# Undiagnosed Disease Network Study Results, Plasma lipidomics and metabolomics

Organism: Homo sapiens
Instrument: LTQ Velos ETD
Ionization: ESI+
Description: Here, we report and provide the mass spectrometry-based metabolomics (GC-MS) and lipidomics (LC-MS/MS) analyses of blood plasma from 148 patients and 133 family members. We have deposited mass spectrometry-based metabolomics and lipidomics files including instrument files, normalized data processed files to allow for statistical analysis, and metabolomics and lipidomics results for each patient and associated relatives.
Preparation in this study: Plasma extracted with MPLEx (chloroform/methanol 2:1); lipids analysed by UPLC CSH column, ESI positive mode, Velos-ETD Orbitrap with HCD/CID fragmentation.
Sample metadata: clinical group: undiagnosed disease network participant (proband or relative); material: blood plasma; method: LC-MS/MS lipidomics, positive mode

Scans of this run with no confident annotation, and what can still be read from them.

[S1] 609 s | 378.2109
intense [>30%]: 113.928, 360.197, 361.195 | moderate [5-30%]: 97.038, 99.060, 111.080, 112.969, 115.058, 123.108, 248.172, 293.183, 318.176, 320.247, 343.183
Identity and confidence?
Tentative composition C17H32NO8+. A better scan would help confirm this. Much of the strong signal is not assigned to this ion.

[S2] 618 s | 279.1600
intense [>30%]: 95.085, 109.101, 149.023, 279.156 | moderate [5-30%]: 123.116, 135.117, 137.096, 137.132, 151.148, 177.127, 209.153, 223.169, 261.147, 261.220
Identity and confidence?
Low-mass fragments fit 151.148 C11H19+, 137.132 C10H17+, 137.096 C9H13O+, 135.117 C10H15+, 123.116 C9H15+, 109.101 C8H13+, 95.085 C7H11+.

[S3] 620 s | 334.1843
intense [>30%]: 97.064 [C6H9O+], 317.283 | moderate [5-30%]: 95.085 [C7H11+], 99.044 [C5H7O2+], 101.059 [C5H9O2+], 109.065 [C7H9O+], 109.101 [C8H13+], 113.059 [C6H9O2+], 115.075 [C6H11O2+], 123.080 [C8H11O+], 123.116 [C9H15+], 131.070 [C6H11O3+], 169.086 [C9H13O3+], 299.273
What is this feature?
Tentative composition C15H28NO7+. This spectrum alone may not be enough to confirm it. (p = 0.82)

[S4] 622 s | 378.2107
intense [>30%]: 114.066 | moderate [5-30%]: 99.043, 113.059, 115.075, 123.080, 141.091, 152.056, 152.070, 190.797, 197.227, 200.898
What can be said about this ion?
Low-mass fragments fit 152.070 C8H10NO2+, 141.091 C8H13O2+, 123.080 C8H11O+, 115.075 C6H11O2+, 114.066 C4H8N3O+, 113.059 C6H9O2+.

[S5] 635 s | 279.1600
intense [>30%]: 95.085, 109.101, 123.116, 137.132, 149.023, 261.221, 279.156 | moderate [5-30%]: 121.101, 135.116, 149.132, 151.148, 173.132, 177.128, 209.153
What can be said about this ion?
Low-mass fragments fit 173.132 C13H17+, 151.148 C11H19+, 149.132 C11H17+, 137.132 C10H17+, 135.116 C10H15+, 123.116 C9H15+, 121.101 C9H13+, 109.101 C8H13+, 95.085 C7H11+.

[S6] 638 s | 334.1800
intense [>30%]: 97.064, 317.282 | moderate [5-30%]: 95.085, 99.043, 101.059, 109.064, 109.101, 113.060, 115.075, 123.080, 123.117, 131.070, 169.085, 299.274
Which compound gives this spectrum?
Low-mass fragments fit 131.070 C6H11O3+, 123.117 C9H15+, 123.080 C8H11O+, 115.075 C6H11O2+, 113.060 C6H9O2+, 109.101 C8H13+, 109.064 C7H9O+, 101.059 C5H9O2+, 99.043 C5H7O2+, 97.064 C6H9O+, 95.085 C7H11+.

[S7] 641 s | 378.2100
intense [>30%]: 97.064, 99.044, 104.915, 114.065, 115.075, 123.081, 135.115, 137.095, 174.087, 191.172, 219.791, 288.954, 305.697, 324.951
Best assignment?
Tentative composition C17H32NO8+. This spectrum alone may not be enough to confirm it.

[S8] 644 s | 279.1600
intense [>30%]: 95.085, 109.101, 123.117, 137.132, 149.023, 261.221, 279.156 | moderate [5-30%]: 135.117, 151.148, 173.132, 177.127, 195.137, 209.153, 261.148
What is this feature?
Low-mass fragments fit 173.132 C13H17+, 151.148 C11H19+, 137.132 C10H17+, 135.117 C10H15+, 123.117 C9H15+, 109.101 C8H13+, 95.085 C7H11+.

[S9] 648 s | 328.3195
intense [>30%]: 311.293 [C20H39O2+ loss of NH3], 328.320 [C20H42NO2+ (precursor)] | moderate [5-30%]: 95.085 [C7H11+], 97.101 [C7H13+], 109.101 [C8H13+], 137.023, 215.070, 216.073, 267.267 [C18H35O+ loss of C2H7NO], 310.309 [C20H40NO+ loss of H2O] | faint [<5%]: 123.117 [C9H15+]
Best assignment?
Likely NAE 18:0, CCCCCCCCCCCCCCCCCC(=O)NCCO or a close isomer (C20H41NO2, [M+H]+). Likely class: Organonitrogen compounds. (p = 0.72).
Possible structures for C20H41NO2 [M+H]+ (probability): NAE 18:0, CCCCCCCCCCCCCCCCCC(=O)NCCO (72%); other (28%)

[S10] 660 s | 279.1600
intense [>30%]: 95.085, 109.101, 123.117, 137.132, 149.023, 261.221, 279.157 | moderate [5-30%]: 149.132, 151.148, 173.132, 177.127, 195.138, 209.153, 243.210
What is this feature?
Low-mass fragments fit 173.132 C13H17+, 151.148 C11H19+, 149.132 C11H17+, 137.132 C10H17+, 123.117 C9H15+, 109.101 C8H13+, 95.085 C7H11+.

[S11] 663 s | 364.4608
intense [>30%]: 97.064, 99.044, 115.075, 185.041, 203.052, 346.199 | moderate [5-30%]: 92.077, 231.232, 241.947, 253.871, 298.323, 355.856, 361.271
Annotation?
Low-mass fragments fit 115.075 C6H11O2+, 99.044 C5H7O2+, 97.064 C6H9O+.

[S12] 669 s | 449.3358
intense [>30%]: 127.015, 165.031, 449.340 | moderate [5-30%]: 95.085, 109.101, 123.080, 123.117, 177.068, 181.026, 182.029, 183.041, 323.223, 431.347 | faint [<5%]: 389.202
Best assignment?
Tentative composition C26H45N2O4+. A better scan would help confirm this.

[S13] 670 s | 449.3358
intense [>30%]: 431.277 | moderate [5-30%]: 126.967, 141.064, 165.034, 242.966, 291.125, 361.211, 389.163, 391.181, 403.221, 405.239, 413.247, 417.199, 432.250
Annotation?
Tentative composition C26H45N2O4+. A better scan would help confirm this. Much of the strong signal is not assigned to this ion.

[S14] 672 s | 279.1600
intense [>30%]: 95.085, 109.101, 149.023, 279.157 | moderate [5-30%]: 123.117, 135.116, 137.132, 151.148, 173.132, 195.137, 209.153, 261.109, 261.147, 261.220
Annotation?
Low-mass fragments fit 173.132 C13H17+, 151.148 C11H19+, 137.132 C10H17+, 135.116 C10H15+, 123.117 C9H15+, 109.101 C8H13+, 95.085 C7H11+.

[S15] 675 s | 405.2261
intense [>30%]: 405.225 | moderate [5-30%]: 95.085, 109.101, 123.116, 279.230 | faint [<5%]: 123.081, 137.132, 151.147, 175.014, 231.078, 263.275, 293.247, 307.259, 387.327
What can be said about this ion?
Low-mass fragments fit 137.132 C10H17+, 123.116 C9H15+, 123.081 C8H11O+, 109.101 C8H13+, 95.085 C7H11+. Ranked ion formulas (unconfirmed): C23H33O6+, score 0.13.

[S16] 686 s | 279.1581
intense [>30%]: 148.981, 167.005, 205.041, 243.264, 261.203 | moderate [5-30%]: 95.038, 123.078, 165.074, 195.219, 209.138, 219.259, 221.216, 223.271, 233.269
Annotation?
The ion is C16H23O4+. A better scan would help confirm this. Much of the strong signal is not assigned to this ion.

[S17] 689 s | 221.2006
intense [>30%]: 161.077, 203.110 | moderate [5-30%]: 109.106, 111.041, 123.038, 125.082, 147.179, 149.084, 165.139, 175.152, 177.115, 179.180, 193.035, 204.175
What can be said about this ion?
Low-mass fragments fit 165.139 C10H17N2+.

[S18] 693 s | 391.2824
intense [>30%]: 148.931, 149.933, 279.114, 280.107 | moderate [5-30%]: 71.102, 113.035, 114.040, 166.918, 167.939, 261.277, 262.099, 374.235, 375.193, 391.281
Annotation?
Tentative composition C24H39O4+. A better scan would help confirm this. Much of the strong signal is not assigned to this ion.

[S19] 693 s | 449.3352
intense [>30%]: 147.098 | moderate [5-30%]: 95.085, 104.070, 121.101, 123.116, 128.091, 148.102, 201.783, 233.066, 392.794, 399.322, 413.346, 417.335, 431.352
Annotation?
Tentative composition C26H45N2O4+. A better scan would help confirm this. Much of the strong signal is not assigned to this ion.

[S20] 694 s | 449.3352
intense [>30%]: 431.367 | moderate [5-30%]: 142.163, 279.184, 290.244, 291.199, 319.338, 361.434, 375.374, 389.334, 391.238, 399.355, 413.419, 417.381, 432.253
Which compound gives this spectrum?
Tentative composition C26H45N2O4+. A better scan would help confirm this. Much of the strong signal is not assigned to this ion.

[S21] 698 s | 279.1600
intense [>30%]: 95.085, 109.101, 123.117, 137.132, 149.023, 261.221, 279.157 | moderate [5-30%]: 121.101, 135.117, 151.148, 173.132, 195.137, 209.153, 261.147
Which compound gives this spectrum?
Low-mass fragments fit 173.132 C13H17+, 151.148 C11H19+, 137.132 C10H17+, 135.117 C10H15+, 123.117 C9H15+, 121.101 C9H13+, 109.101 C8H13+, 95.085 C7H11+.

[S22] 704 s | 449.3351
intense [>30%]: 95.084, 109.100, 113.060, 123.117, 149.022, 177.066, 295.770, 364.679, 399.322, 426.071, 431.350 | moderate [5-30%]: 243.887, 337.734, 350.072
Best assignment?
Tentative composition C26H45N2O4+.

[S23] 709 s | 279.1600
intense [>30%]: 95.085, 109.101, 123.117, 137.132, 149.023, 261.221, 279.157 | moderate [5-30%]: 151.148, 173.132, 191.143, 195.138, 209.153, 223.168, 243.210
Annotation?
Low-mass fragments fit 173.132 C13H17+, 151.148 C11H19+, 137.132 C10H17+, 123.117 C9H15+, 109.101 C8H13+, 95.085 C7H11+.

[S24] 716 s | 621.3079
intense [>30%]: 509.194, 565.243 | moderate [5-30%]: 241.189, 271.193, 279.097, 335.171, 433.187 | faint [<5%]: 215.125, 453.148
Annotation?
The ion is C33H51O7P2+. A better scan would help confirm this.

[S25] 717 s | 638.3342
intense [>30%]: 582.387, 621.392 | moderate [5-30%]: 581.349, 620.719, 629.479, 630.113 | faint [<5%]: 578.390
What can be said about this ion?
Tentative composition C33H54NO7P2+. This ion alone may not settle the call. Much of the strong signal is not assigned to this ion.

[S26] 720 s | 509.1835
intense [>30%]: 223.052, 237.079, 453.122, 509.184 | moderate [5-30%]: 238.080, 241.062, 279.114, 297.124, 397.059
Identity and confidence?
Reads as metal adduct ion. (p = 0.66)

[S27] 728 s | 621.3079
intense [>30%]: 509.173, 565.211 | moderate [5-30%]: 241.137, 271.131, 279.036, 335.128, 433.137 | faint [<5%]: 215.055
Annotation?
The ion is C33H51O7P2+. A better scan would help confirm this. Much of the strong signal is not assigned to this ion.

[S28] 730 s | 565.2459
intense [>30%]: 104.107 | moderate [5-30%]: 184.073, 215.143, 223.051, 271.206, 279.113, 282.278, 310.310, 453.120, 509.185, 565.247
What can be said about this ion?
Precursor loses C4H8 to 509.185. Low-mass fragments fit 104.107 C5H14NO+.

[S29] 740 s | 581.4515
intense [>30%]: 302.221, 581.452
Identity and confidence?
Tentative composition C36H62NaO4+. This ion alone may not settle the call. (p = 0.76)
